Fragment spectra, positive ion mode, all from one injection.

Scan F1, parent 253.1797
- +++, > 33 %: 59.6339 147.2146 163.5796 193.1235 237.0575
Best ion formula, uncertain: C15H25O3+. This scan alone may not settle the call. Some main peaks are unassigned, so the spectrum may be mixed. The spectrum may be mixed. RT 7.1 min. Energy setting: 30.

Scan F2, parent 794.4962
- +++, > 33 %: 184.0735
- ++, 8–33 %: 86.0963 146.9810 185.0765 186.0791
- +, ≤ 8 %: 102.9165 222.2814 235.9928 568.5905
Best ion formula, uncertain: C41H74NNaO10P+. This ion alone may not settle the call. The spectrum may be mixed. RT 7.1 min. Energy setting: 30.

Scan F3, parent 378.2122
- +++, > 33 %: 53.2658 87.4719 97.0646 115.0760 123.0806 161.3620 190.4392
Composition C17H32NO8+; not identified further. This scan alone may not settle the call. Some main peaks are unassigned, so the spectrum may be mixed. RT 7.1 min. Energy setting: 30.

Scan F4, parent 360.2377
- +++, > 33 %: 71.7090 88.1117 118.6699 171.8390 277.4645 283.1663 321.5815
Best ion formula, uncertain: C18H34NO6+. This scan alone may not settle the call. Some main peaks are unassigned, so the spectrum may be mixed. The spectrum may be mixed. RT 7.1 min. Energy setting: 30.

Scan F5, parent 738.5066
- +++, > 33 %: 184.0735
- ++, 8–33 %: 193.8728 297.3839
Best ion formula, uncertain: C41H73NO8P+. RT 7.1 min. Energy setting: 30.

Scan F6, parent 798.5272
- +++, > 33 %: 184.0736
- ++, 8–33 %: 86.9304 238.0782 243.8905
Best ion formula, uncertain: C43H77NO10P+. RT 7.1 min. Energy setting: 30.

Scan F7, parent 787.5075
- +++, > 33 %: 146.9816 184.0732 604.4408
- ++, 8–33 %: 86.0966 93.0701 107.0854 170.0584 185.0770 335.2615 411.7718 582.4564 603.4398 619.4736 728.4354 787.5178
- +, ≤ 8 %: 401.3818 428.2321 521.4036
Best ion formula, uncertain: C43H74NNaO8P+. What was isolated is the M+1 isotope of that ion. RT 7.1 min. Energy setting: 30.

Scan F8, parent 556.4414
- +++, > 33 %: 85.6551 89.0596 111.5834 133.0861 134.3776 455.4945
Best ion formula, uncertain: C28H62NO9+. Some main peaks are unassigned, so the spectrum may be mixed. RT 7.1 min. Energy setting: 30.

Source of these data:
Sample origin: Caenorhabditis elegans
Instrument: Thermo Orbitrap ID-X Tribrid
Medium: NGM plates with OP50, 51 mM NaCl
Material: whole worms (day 1 adults)
Time: day 1 adult
Genotype: wild type
Method: positive mode lipidomics, C18
This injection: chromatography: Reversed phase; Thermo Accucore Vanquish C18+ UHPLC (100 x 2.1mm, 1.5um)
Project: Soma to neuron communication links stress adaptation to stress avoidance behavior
